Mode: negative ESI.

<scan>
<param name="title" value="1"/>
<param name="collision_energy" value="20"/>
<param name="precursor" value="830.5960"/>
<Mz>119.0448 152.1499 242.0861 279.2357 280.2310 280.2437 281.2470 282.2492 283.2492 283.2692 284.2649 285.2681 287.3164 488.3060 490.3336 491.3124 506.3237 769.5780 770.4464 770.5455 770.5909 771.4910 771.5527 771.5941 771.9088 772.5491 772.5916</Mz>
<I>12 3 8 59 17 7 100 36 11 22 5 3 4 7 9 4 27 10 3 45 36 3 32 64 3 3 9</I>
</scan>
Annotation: Probably PC 36:2, C44H84NO8P, as [M+HCOO]-. tR 4.7 min.
Fragment ions: 771.5527 C43H80O9P- loss of C2H5NO | 506.3237 C25H49NO7P- | 490.3336 C25H49NO6P- | 281.2470 C18H33O2- | 280.2310 C17H30NO2- | 279.2357 C18H31O2-

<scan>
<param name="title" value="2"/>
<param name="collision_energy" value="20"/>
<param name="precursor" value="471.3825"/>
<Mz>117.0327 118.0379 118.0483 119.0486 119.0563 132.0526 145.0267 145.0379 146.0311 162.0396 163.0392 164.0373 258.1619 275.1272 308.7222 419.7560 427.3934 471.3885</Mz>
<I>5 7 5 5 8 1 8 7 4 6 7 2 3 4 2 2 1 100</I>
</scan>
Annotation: Composition C31H51O3-; not identified further. A better scan would help confirm this. tR 4.9 min.

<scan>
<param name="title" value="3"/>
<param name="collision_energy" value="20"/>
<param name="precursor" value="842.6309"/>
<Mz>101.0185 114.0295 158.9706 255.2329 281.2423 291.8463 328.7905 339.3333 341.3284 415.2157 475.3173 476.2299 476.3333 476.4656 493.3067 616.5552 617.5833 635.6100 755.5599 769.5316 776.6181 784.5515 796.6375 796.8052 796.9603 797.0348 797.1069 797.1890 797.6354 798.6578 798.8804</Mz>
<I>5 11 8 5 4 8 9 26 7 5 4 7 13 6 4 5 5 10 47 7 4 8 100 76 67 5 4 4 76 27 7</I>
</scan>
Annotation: Composition C47H88NO11-; not identified further. A better scan would help confirm this. tR 5.0 min.
Fragment ions: 796.6375 C46H86NO9- loss of CH2O2 | 635.6100 C45H79O- | 617.5833 C41H77O3- | 616.5552 C36H74NO6- | 493.3067 C24H45O10- | 255.2329 C16H31O2-

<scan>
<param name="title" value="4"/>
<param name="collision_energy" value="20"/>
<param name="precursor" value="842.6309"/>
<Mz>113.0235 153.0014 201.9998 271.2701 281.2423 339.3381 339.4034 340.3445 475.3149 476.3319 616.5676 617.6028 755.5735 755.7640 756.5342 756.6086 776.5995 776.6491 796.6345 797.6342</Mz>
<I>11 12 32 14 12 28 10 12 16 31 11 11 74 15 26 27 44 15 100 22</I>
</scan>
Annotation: Composition C47H88NO11-; not identified further. Likely class: Sphingolipids. A better scan would help confirm this. tR 5.0 min.
Fragment ions: 796.6345 C46H86NO9- loss of CH2O2 | 776.5995 C46H82NO8- loss of CH6O3 | 756.5342 C41H74NO11- loss of C6H14 | 755.5735 C43H79O10- loss of C4H9NO | 617.6028 C45H77- | 616.5676 C40H74NO3- | 201.9998 C6H4NO7- | 113.0235 C5H5O3-

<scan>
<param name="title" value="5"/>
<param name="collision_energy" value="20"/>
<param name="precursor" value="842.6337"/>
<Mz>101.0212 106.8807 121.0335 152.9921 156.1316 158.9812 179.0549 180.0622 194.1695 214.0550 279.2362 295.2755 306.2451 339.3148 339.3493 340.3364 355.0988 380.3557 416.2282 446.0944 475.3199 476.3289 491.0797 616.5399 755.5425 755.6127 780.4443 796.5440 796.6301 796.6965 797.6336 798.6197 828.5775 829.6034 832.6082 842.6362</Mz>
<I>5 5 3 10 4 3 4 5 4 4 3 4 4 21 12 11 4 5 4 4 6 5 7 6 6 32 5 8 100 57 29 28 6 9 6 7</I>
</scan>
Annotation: Best ion formula, uncertain: C47H88NO11-. tR 5.0 min.
Fragment ions: 842.6362 precursor | 796.6301 C46H86NO9- loss of CH2O2 | 380.3557 C24H46NO2- | 306.2451 C19H32NO2- | 179.0549 C6H11O6-

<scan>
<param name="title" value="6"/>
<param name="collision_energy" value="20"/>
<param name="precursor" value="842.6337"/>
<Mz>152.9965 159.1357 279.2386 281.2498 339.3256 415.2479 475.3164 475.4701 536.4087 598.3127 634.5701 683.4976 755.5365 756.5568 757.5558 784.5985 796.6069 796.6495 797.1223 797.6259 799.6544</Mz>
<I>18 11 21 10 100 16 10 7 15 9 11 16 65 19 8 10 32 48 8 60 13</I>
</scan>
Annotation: Composition C47H88NO11-; not identified further. A better scan would help confirm this. tR 5.0 min.
Fragment ions: 784.5985 C44H82NO10- loss of C3H6O | 755.5365 C42H75O11- loss of C5H13N | 415.2479 C25H35O5- | 339.3256 C22H43O2- | 281.2498 C18H33O2-

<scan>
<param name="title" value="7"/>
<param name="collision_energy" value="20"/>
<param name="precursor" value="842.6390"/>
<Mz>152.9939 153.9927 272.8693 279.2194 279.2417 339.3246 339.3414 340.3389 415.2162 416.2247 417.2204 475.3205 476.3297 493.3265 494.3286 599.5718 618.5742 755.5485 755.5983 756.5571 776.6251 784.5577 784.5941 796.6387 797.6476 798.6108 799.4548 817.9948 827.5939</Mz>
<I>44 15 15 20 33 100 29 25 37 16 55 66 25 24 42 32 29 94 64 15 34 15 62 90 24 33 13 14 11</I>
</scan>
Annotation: Best ion formula, uncertain: C47H88NO11-. tR 5.0 min.
Fragment ions: 798.6108 C45H84NO10- loss of C2H4O | 796.6387 C46H86NO9- loss of CH2O2 | 784.5941 C44H82NO10- loss of C3H6O | 784.5577 C43H78NO11- loss of C4H10 | 776.6251 C43H86NO10- loss of C4H2O | 755.5983 C44H83O9- loss of C3H5NO2 | 416.2247 C27H30NO3- | 339.3246 C22H43O2- | 279.2194 C14H31O5-

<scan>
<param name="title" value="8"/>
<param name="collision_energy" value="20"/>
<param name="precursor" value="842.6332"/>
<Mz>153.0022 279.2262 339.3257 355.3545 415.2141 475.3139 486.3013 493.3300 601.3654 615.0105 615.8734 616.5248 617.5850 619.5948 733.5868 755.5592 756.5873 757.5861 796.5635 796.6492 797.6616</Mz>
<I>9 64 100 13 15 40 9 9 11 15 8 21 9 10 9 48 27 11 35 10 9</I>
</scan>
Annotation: Composition C47H88NO11-; not identified further. A better scan would help confirm this. tR 5.0 min.
Fragment ions: 757.5861 C43H81O10- loss of C4H7NO | 733.5868 C41H81O10- loss of C6H7NO | 617.5850 C41H77O3- | 601.3654 C31H53O11- | 415.2141 C24H31O6- | 339.3257 C22H43O2-

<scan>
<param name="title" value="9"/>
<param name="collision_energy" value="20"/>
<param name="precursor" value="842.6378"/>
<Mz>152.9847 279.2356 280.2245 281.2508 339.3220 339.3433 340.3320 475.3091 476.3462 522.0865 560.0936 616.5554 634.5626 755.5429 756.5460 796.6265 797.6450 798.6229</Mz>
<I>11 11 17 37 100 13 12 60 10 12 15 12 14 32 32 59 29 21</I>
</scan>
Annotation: Composition C47H88NO11-; not identified further. A better scan would help confirm this. tR 5.0 min.

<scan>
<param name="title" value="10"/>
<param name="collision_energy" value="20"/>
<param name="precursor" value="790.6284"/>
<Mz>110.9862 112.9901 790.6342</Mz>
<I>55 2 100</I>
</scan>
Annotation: Best ion formula, uncertain: C44H87NO8P-. What was isolated is the M+2 isotope of that ion. tR 5.1 min.

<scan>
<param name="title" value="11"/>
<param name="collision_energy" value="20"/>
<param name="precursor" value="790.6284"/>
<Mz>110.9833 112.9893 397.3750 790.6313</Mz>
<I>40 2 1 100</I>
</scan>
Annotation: Best ion formula, uncertain: C44H87NO8P-. What was isolated is the M+2 isotope of that ion. tR 5.1 min.

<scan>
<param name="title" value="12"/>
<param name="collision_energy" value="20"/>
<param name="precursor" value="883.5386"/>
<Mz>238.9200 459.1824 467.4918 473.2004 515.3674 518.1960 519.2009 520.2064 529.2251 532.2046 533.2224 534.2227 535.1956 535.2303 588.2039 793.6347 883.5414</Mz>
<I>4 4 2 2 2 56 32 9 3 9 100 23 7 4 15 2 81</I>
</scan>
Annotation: Best ion formula, uncertain: C55H71N4O6-. Likely class: Tetrapyrroles and derivatives. tR 5.2 min.
Structure candidates for C55H72N4O6 [M-H]-, most likely first: Pheophytin-b, C=Cc1c(C)c2cc3nc(c4c5[nH]c(cc6nc(cc1[nH]2)C(C=O)=C6CC)c(C)c5C(=O)C4C(=O)OC)C(CCC(=O)OCC=C(C)CCCC(C)CCCC(C)CCCC(C)C)C3C, p=0.30 | C=CC1=C(C=O)c2cc3[nH]c(c4c5[nH]c(cc6nc(cc1n2)C(C)=C6CC)c(C)c5C(O)=C4C(=O)OC)C(CCC(=O)OCC=C(C)CCCC(C)CCCC(C)CCCC(C)C)C3C, p=0.04 | CC=C1C2=CC3=NC4=C(C5=NC(=CC6=NC(=CC(=N2)C1C)C(C(C)=O)=C6C)C(C)C5CCC(=O)OCC=C(C)CCCC(C)CCCC(C)CCCC(C)C)C(C(=O)OC)C(=O)C4=C3C, p=0.04 | other, p=0.62
Fragment ions: 883.5414 precursor | 535.1956 C31H27N4O5- | 533.2224 C32H29N4O4- | 519.2009 C31H27N4O4- | 518.1960 C33H28NO5-

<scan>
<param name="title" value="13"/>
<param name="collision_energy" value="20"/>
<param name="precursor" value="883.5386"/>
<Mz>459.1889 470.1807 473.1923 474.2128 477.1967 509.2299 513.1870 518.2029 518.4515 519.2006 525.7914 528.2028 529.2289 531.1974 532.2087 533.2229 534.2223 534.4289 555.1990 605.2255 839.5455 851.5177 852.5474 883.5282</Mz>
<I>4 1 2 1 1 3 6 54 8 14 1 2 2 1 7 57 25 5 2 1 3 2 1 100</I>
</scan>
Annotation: Best ion formula, uncertain: C55H71N4O6-. tR 5.2 min.
Structure candidates for C55H72N4O6 [M-H]-, most likely first: Pheophytin-b, C=Cc1c(C)c2cc3nc(c4c5[nH]c(cc6nc(cc1[nH]2)C(C=O)=C6CC)c(C)c5C(=O)C4C(=O)OC)C(CCC(=O)OCC=C(C)CCCC(C)CCCC(C)CCCC(C)C)C3C, p=0.30 | C=CC1=C(C=O)c2cc3[nH]c(c4c5[nH]c(cc6nc(cc1n2)C(C)=C6CC)c(C)c5C(O)=C4C(=O)OC)C(CCC(=O)OCC=C(C)CCCC(C)CCCC(C)CCCC(C)C)C3C, p=0.04 | CC=C1C2=CC3=NC4=C(C5=NC(=CC6=NC(=CC(=N2)C1C)C(C(C)=O)=C6C)C(C)C5CCC(=O)OCC=C(C)CCCC(C)CCCC(C)CCCC(C)C)C(C(=O)OC)C(=O)C4=C3C, p=0.04 | other, p=0.62
Fragment ions: 839.5455 C54H71N4O4- loss of CO2 | 533.2229 C32H29N4O4- | 532.2087 C34H30NO5- | 519.2006 C31H27N4O4- | 518.2029 C33H28NO5- | 513.1870 C33H25N2O4- | 509.2299 C33H33O5-

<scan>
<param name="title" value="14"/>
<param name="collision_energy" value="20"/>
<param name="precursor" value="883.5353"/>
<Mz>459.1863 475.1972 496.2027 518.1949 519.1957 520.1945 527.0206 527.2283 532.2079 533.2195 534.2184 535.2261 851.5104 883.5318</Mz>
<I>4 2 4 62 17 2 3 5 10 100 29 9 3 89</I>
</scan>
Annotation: Best ion formula, uncertain: C55H71N4O6-. tR 5.2 min.
Structure candidates for C55H72N4O6 [M-H]-, most likely first: Pheophytin-b, C=Cc1c(C)c2cc3nc(c4c5[nH]c(cc6nc(cc1[nH]2)C(C=O)=C6CC)c(C)c5C(=O)C4C(=O)OC)C(CCC(=O)OCC=C(C)CCCC(C)CCCC(C)CCCC(C)C)C3C, p=0.30 | C=CC1=C(C=O)c2cc3[nH]c(c4c5[nH]c(cc6nc(cc1n2)C(C)=C6CC)c(C)c5C(O)=C4C(=O)OC)C(CCC(=O)OCC=C(C)CCCC(C)CCCC(C)CCCC(C)C)C3C, p=0.04 | CC=C1C2=CC3=NC4=C(C5=NC(=CC6=NC(=CC(=N2)C1C)C(C(C)=O)=C6C)C(C)C5CCC(=O)OCC=C(C)CCCC(C)CCCC(C)CCCC(C)C)C(C(=O)OC)C(=O)C4=C3C, p=0.04 | other, p=0.62
Fragment ions: 883.5318 precursor | 533.2195 C32H29N4O4- | 518.1949 C33H28NO5- | 496.2027 C33H26N3O2-

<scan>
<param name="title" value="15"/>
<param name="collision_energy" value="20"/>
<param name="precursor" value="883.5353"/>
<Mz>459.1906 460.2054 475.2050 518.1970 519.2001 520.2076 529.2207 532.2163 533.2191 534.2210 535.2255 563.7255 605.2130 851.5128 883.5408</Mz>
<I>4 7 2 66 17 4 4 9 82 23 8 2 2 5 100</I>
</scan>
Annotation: Best ion formula, uncertain: C55H71N4O6-. Likely class: Tetrapyrroles and derivatives. tR 5.2 min.
Structure candidates for C55H72N4O6 [M-H]-, most likely first: Pheophytin-b, C=Cc1c(C)c2cc3nc(c4c5[nH]c(cc6nc(cc1[nH]2)C(C=O)=C6CC)c(C)c5C(=O)C4C(=O)OC)C(CCC(=O)OCC=C(C)CCCC(C)CCCC(C)CCCC(C)C)C3C, p=0.30 | C=CC1=C(C=O)c2cc3[nH]c(c4c5[nH]c(cc6nc(cc1n2)C(C)=C6CC)c(C)c5C(O)=C4C(=O)OC)C(CCC(=O)OCC=C(C)CCCC(C)CCCC(C)CCCC(C)C)C3C, p=0.04 | CC=C1C2=CC3=NC4=C(C5=NC(=CC6=NC(=CC(=N2)C1C)C(C(C)=O)=C6C)C(C)C5CCC(=O)OCC=C(C)CCCC(C)CCCC(C)CCCC(C)C)C(C(=O)OC)C(=O)C4=C3C, p=0.04 | other, p=0.62
Fragment ions: 883.5408 precursor | 851.5128 C54H67N4O5- loss of CH4O | 533.2191 C32H29N4O4- | 532.2163 C34H30NO5- | 518.1970 C33H28NO5-

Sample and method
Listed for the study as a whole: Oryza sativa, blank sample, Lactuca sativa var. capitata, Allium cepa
Mass spectrometer: Waters Xevo G2 Q-Tof
Sample metadata: organism: Ananas comosus; tissue: vegetative shoot apex, leaf
Data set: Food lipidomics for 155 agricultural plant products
